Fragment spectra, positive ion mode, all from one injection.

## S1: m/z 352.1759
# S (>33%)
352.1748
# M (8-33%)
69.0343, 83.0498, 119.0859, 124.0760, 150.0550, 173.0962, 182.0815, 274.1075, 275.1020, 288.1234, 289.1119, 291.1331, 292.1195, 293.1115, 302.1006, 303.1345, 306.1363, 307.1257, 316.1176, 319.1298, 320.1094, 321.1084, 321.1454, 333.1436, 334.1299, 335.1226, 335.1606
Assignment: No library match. No formula scored well. Small ions: 124.0760 C7H10NO+, 119.0859 C9H11+, 83.0498 C5H7O+, 69.0343 C4H5O+. Observed at 4.1 min.

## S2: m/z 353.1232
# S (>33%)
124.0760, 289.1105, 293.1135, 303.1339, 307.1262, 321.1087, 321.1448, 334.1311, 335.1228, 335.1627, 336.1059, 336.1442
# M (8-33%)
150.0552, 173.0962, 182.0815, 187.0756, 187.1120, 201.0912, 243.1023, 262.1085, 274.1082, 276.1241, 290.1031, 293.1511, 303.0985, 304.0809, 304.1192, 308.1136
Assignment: Reads as metal adduct ion. Estimated probability 0.67. Observed at 4.1 min.

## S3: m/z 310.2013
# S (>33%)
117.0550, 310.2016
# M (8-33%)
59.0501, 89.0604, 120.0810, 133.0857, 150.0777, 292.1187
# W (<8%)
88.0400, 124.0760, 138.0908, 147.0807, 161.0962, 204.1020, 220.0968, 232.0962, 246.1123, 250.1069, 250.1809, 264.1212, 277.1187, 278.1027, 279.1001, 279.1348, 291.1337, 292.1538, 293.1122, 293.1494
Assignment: Ion C17H28NO4+, likely [M+H]+ of C17H27NO4; structure open. Estimated probability 0.77. Observed at 4.1 min.
Peak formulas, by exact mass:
59.0501 C3H7O+
88.0400 C3H6NO2+
117.0550 C5H9O3+
120.0810 C8H10N+
124.0760 C7H10NO+
138.0908 C8H12NO+
147.0807 C10H11O+
161.0962 C11H13O+
250.1809 C15H24NO2+
310.2016 precursor

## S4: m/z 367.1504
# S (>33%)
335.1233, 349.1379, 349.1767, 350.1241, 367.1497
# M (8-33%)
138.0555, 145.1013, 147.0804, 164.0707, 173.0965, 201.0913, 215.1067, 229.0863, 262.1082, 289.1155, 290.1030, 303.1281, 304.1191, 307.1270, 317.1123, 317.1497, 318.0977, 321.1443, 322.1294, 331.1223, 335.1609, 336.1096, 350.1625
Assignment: Best ion formula, uncertain: C17H23N2O7+. This scan alone may not settle the call. Estimated probability 0.80. Observed at 4.2 min.
Peak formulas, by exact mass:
138.0555 C7H8NO2+
145.1013 C11H13+
147.0804 C10H11O+
164.0707 C9H10NO2+
173.0965 C12H13O+
201.0913 C13H13O2+
215.1067 C14H15O2+
229.0863 C14H13O3+
262.1082 C14H16NO4+
289.1155 C12H19NO7+•
290.1030 C15H16NO5+
304.1191 C16H18NO5+
318.0977 C16H16NO6+
321.1443 C16H21N2O5+
322.1294 C16H20NO6+
336.1096 C16H18NO7+
350.1241 C17H20NO7+
367.1497 precursor

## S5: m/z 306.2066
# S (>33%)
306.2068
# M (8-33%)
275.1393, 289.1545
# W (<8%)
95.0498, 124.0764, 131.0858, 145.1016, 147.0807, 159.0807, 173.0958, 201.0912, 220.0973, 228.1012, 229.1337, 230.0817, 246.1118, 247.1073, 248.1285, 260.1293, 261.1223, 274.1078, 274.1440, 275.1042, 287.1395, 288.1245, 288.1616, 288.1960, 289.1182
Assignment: Best ion formula, uncertain: C18H28NO3+. This ion alone may not settle the call. Observed at 4.2 min.

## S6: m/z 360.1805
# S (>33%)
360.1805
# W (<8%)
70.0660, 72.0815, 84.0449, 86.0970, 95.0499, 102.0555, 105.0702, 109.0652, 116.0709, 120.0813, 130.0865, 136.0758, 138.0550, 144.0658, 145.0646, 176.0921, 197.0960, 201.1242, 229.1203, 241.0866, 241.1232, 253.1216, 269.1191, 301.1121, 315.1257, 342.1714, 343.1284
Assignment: Best ion formula, uncertain: C20H26NO5+. Estimated probability 0.72. Observed at 4.2 min.
Peak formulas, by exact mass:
70.0660 C4H8N+
72.0815 C4H10N+
84.0449 C4H6NO+
86.0970 C5H12N+
95.0499 C6H7O+
102.0555 C4H8NO2+
105.0702 C8H9+
109.0652 C7H9O+
116.0709 C5H10NO2+
120.0813 C8H10N+
130.0865 C6H12NO2+
136.0758 C8H10NO+
138.0550 C7H8NO2+
144.0658 C6H10NO3+
145.0646 C10H9O+
176.0921 C7H14NO4+
197.0960 C14H13O+
241.0866 C15H13O3+
241.1232 C16H17O2+
269.1191 C17H17O3+
342.1714 C20H24NO4+
360.1805 precursor

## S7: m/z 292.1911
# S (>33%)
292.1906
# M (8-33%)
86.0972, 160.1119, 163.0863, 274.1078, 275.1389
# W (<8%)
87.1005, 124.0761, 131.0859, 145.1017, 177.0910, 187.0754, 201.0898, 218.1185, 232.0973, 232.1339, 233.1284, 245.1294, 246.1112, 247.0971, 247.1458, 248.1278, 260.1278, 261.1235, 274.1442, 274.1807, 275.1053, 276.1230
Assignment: Best ion formula, uncertain: C17H26NO3+. This ion alone may not settle the call. Observed at 4.2 min.

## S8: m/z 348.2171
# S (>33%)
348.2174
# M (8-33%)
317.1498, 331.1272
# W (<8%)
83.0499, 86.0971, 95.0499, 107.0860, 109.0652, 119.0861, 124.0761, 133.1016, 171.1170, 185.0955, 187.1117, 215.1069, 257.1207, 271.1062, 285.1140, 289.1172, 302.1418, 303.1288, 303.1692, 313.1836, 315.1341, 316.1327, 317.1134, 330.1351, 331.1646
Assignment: Best ion formula, uncertain: C20H30NO4+. Observed at 4.2 min.

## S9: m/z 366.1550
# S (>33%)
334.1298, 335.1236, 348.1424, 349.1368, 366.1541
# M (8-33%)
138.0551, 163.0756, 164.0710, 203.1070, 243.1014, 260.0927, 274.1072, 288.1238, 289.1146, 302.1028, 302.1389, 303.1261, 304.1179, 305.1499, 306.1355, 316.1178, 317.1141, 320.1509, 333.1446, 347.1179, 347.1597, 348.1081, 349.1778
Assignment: Best ion formula, uncertain: C18H24NO7+. Estimated probability 0.84. Observed at 4.2 min.
Peak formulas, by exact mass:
138.0551 C7H8NO2+
163.0756 C10H11O2+
164.0710 C9H10NO2+
203.1070 C13H15O2+
243.1014 C15H15O3+
260.0927 C14H14NO4+
274.1072 C15H16NO4+
288.1238 C16H18NO4+
302.1028 C16H16NO5+
302.1389 C17H20NO4+
304.1179 C16H18NO5+
306.1355 C16H20NO5+
316.1178 C17H18NO5+
320.1509 C17H22NO5+
334.1298 C17H20NO6+
366.1541 precursor

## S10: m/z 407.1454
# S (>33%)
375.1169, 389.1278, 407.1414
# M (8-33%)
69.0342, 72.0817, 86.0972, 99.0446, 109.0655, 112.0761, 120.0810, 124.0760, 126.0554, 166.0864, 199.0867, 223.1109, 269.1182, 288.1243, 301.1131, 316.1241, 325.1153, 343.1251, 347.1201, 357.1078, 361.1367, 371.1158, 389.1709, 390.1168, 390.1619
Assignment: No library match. No formula scored well. Small ions: 126.0554 C6H8NO2+, 124.0760 C7H10NO+, 120.0810 C8H10N+, 112.0761 C6H10NO+, 109.0655 C7H9O+, 99.0446 C5H7O2+, 86.0972 C5H12N+, 72.0817 C4H10N+, 69.0342 C4H5O+. Commonly read as 120.0810 (phenylalanine immonium), 86.0972 (leucine or isoleucine immonium), though other structures fit. Observed at 4.3 min.

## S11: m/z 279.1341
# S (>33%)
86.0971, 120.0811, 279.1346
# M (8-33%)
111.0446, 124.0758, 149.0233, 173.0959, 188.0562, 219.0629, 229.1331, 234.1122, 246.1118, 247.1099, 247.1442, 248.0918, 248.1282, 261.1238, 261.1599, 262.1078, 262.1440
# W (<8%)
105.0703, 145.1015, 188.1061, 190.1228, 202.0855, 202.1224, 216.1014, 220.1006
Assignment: Best ion formula, uncertain: C14H19N2O4+. Estimated probability 0.53. Observed at 4.3 min.
Peak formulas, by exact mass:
86.0971 C5H12N+
105.0703 C8H9+
111.0446 C6H7O2+
120.0811 C8H10N+
124.0758 C7H10NO+
145.1015 C11H13+
149.0233 C8H5O3+
173.0959 C12H13O+
190.1228 C12H16NO+
202.1224 C13H16NO+
234.1122 C13H16NO3+
248.0918 C13H14NO4+
261.1238 C14H17N2O3+
262.1078 C14H16NO4+
279.1346 precursor

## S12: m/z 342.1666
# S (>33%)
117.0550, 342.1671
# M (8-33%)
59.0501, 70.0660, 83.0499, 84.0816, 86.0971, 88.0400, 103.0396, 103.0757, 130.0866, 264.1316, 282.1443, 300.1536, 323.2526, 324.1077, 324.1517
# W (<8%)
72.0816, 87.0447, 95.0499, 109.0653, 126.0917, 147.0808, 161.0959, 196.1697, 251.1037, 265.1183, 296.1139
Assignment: Best ion formula, uncertain: C15H24N3O6+. Estimated probability 0.67. Observed at 4.3 min.
Peak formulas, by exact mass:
59.0501 C3H7O+
70.0660 C4H8N+
72.0816 C4H10N+
83.0499 C5H7O+
84.0816 C5H10N+
86.0971 C5H12N+
87.0447 C4H7O2+
88.0400 C3H6NO2+
95.0499 C6H7O+
103.0396 C4H7O3+
103.0757 C5H11O2+
109.0653 C7H9O+
117.0550 C5H9O3+
126.0917 C7H12NO+
130.0866 C6H12NO2+
147.0808 C10H11O+
161.0959 C11H13O+
196.1697 C12H22NO+
251.1037 C12H15N2O4+
265.1183 C13H17N2O4+
296.1139 C14H18NO6+
342.1671 precursor

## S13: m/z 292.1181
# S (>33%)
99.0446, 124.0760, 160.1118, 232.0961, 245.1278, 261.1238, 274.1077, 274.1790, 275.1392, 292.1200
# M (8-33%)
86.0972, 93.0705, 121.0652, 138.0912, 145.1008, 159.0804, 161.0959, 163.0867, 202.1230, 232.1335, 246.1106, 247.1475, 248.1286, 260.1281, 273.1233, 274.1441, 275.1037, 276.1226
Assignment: Best ion formula, uncertain: C15H18NO5+. Estimated probability 0.84. Observed at 4.3 min.
Peak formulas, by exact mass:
86.0972 C5H12N+
93.0705 C7H9+
99.0446 C5H7O2+
121.0652 C8H9O+
124.0760 C7H10NO+
138.0912 C8H12NO+
145.1008 C11H13+
159.0804 C11H11O+
160.1118 C11H14N+
161.0959 C11H13O+
202.1230 C13H16NO+
248.1286 C14H18NO3+
274.1077 C15H16NO4+
292.1200 precursor

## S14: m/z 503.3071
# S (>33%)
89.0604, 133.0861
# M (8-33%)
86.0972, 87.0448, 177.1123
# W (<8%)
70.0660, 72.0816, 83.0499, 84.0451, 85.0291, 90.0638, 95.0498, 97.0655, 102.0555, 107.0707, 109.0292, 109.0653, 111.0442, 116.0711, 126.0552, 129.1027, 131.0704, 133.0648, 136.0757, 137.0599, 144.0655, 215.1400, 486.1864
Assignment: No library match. No formula scored well. Small ions: 89.0604 C4H9O2+, 87.0448 C4H7O2+, 86.0972 C5H12N+, 84.0451 C4H6NO+, 72.0816 C4H10N+. Commonly read as 89.0604 (polyethylene glycol unit), though other structures fit. Observed at 4.3 min.

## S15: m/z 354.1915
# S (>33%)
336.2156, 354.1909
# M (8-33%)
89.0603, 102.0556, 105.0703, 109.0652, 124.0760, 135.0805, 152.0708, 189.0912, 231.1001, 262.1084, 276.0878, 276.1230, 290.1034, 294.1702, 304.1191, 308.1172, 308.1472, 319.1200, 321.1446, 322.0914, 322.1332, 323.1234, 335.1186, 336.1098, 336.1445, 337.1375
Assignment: Best ion formula, uncertain: C18H28NO6+. Observed at 4.3 min.

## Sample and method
Listed for the study as a whole: Synechococcus, environmental samples
Mass spectrometer: Q Exactive
Method: Pos mode, MS2
Dataset: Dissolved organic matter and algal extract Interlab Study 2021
Tags: Marine water, Phytoplankton
Repository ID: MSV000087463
